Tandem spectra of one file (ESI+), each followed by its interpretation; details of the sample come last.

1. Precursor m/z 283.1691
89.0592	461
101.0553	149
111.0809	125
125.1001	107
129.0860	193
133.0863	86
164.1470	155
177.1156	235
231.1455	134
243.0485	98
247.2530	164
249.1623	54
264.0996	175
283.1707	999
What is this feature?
Ion formula probably C19H23O2+. The call may need more than this one scan. Retention time: 2.1 min.

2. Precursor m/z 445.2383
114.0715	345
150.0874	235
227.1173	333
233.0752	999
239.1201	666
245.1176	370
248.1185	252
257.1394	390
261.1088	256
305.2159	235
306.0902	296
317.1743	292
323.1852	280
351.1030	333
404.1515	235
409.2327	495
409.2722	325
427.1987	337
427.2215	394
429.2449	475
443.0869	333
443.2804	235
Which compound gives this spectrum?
Ranked ion formulas (unconfirmed): C25H34KN4O+ 0.71. The first would be C25H34N4O as [M+K]+. Under C25H34KN4O+: fragment formulas: 427.2215 C25H32KN4+, 261.1088 C11H18KN4O+, 245.1176 C11H18KN4+, 233.0752 C15H14K+. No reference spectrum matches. Retention time: 4.5 min.

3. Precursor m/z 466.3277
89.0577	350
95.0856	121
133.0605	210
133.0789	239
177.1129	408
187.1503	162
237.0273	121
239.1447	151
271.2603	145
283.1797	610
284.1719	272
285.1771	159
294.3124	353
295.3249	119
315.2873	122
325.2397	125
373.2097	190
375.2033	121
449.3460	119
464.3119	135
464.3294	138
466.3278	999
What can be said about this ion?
Ion formula probably C23H49NO6P+. A better scan would help confirm this. Retention time: 6.5 min.

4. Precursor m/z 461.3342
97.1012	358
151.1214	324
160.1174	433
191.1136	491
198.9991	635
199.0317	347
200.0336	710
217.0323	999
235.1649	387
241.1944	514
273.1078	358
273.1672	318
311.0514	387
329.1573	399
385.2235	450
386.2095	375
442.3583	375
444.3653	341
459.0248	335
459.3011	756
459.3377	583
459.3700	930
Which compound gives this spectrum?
Fragments with one fitting formula: 97.1012 C7H13+. Formula: undetermined. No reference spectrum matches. Retention time: 7.4 min.

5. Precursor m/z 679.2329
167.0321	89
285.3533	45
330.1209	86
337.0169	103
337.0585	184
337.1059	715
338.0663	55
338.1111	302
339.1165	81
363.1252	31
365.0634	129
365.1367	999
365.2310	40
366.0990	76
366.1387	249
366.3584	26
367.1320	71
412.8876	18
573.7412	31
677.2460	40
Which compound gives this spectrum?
Ranked ion formulas (unconfirmed): C34H40NaO13+ 0.08. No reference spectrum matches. Retention time: 1.8 min.

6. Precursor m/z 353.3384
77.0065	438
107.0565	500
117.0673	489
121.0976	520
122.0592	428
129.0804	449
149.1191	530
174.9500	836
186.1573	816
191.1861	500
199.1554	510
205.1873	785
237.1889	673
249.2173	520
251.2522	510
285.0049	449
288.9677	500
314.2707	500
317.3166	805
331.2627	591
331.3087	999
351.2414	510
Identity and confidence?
Losses from the precursor: 2 H2O to 317.3166. Formula: undetermined. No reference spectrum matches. Retention time: 7.9 min.

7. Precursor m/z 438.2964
160.9963	27
169.1228	23	C10H17O2+
198.0528	65
211.1283	43
214.1549	31
249.1816	29
261.0291	23
263.2590	29
266.2830	348	C18H36N+ (loss of C3H9O6P)
267.2852	61
284.2915	131
285.2981	30
291.1804	23
293.2222	28	C15H34O3P+ (loss of C6H11NO3)
312.1872	23
326.0996	28
334.2101	28
377.2962	31
403.3447	23
420.2913	87	C21H43NO5P+ (loss of H2O)
422.2939	23
438.2957	999	C21H45NO6P+ (precursor)
Best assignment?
A weak lead: LPE O-16:1, C21H44NO6P, [M+H]+. Retention time: 5.9 min.

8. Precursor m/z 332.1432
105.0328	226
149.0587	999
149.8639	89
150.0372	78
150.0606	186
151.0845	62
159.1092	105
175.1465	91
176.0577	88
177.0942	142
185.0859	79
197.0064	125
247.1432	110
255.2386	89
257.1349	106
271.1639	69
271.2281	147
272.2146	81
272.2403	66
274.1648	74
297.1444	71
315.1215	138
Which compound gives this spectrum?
Ranked ion formulas (unconfirmed): C17H22N3O2S+ 0.12. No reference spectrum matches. Retention time: 5.9 min.

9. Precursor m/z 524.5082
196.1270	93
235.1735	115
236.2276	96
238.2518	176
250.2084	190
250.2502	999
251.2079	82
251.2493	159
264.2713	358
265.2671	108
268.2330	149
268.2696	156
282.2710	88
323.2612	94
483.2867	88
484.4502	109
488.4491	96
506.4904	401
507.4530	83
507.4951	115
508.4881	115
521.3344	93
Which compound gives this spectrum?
Ion formula probably C33H66NO3+. A better scan would help confirm this. Much of the strong signal is not assigned to this ion. Retention time: 9.6 min.

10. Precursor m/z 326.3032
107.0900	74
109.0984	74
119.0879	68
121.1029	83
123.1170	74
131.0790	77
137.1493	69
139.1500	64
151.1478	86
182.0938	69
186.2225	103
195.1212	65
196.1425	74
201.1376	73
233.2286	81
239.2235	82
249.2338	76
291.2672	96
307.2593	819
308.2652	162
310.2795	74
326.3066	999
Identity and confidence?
Ion formula probably C20H40NO2+. Retention time: 7.0 min.

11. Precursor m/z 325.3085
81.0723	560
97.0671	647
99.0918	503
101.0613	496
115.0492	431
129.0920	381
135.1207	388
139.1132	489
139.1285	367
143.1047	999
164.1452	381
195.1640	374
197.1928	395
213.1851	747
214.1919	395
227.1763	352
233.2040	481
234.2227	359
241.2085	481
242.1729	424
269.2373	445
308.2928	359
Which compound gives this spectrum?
Ion formula probably C21H41O2+. Much of the strong signal is not assigned to this ion. Retention time: 8.4 min.

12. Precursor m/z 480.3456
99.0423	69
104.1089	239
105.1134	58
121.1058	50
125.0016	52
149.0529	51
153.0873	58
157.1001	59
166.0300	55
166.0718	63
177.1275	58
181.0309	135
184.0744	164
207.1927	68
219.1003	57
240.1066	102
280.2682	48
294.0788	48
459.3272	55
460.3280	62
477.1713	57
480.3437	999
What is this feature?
Ion formula probably C24H51NO6P+. Retention time: 6.0 min.

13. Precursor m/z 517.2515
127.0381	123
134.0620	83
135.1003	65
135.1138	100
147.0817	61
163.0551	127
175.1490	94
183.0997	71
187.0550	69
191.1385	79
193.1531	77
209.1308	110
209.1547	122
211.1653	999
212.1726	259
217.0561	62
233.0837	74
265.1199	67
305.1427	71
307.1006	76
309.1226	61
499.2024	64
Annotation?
Fragments with one fitting formula: 135.1003 C6H15O3+. Formula: undetermined. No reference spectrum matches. Retention time: 3.4 min.

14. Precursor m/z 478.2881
83.0488	70	C5H7O+
107.0739	58
113.0948	72	C7H13O+
123.0920	67
123.1124	62
131.0838	65
155.0958	62
155.8703	59
175.1218	81
193.0960	66
194.9977	72
209.1577	61
220.0622	92	C11H10NO4+
239.1228	58
306.2812	61	C20H36NO+ (loss of C3H9O6P)
309.0318	73
311.2171	61
337.2709	999	C21H37O3+ (loss of C2H8NO4P)
338.2791	177	C17H41NO3P+ (loss of C6H4O4)
365.2869	68
398.9936	65
475.3867	63
Best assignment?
A weak lead: LPE 18:2, C23H44NO7P, [M+H]+. Retention time: 5.5 min.

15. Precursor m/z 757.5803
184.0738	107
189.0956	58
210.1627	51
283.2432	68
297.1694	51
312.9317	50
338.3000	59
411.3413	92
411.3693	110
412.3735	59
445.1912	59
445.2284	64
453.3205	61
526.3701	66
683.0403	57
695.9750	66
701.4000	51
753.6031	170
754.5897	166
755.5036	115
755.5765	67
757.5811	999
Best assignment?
Formula: undetermined. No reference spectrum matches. Retention time: 9.5 min.

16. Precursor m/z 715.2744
138.0674	100
145.0279	87	C9H5O2+
151.0363	118
151.1232	75
177.0562	999	C10H9O3+
178.0583	251
179.0721	105	C10H11O3+
189.0806	150
195.0666	95	C10H11O4+
203.1082	106	C13H15O2+
213.0417	82	C9H9O6+
247.0606	99	C13H11O5+
263.1626	83	C16H23O3+
307.1641	85
327.1359	201	C23H19O2+
328.1621	105
401.2065	100
403.2103	117
407.2349	115	C30H31O+
494.2858	80
521.1721	96
591.2351	129	C37H35O7+ (loss of C3H8O5)
Which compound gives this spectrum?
Tentatively COc1cc(C=CC(=O)OCC(Cc2ccc(O)c(OC)c2)C(COC(=O)C=Cc2ccc(O)c(OC)c2)Cc2ccc(O)c(OC)c2)ccc1O (C40H42O12, [M+H]+). Class: Dibenzylbutane lignans. A better scan would help confirm this. Retention time: 5.3 min.
Possible structures for C40H42O12 [M+H]+ (probability): 66% COc1cc(C=CC(=O)OCC(Cc2ccc(O)c(OC)c2)C(COC(=O)C=Cc2ccc(O)c(OC)c2)Cc2ccc(O)c(OC)c2)ccc1O | 4% COc1ccc(C=CC(=O)OCC(Cc2ccc(O)c(OC)c2)C(COC(=O)C=Cc2ccc(O)c(OC)c2)Cc2ccc(O)c(OC)c2)cc1O | 30% other

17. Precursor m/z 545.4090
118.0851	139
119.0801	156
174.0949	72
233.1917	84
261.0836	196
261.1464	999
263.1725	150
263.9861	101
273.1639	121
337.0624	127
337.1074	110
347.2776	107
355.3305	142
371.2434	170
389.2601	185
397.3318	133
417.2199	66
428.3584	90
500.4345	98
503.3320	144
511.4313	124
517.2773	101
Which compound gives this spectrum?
Fragments with one fitting formula: 119.0801 C4H11N2O2+, 118.0851 C5H12NO2+. Formula: undetermined. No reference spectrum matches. Retention time: 8.9 min.

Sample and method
Organism or sample type: Homo sapiens
Instrument: maXis
Method: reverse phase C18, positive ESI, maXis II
Material: skin swab
Clinical group: deceased
Treatment: decomposition of donor body outdoors
Extract: 80% methanol
Data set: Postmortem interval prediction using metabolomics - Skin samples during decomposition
